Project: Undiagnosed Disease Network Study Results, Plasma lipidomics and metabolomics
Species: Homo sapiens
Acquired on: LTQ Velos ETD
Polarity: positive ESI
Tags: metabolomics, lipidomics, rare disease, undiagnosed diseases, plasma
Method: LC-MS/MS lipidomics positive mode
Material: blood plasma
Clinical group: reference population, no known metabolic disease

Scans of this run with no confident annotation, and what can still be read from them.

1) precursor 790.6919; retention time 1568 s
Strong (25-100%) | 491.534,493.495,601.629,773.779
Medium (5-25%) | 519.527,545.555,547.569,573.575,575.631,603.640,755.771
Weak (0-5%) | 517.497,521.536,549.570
The ion is C49H92NO6+. A better scan would help confirm this.

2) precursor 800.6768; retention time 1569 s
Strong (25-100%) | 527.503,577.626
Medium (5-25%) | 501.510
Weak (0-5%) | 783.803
Tentative composition C50H90NO6+.
Annotated peaks: 527.503 C33H67O4+; 577.626 C40H81O+

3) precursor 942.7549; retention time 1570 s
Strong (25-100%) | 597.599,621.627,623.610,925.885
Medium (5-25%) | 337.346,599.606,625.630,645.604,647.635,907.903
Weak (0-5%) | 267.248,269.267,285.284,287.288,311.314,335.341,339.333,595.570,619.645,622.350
Tentative composition C61H100NO6+. A better scan would help confirm this.
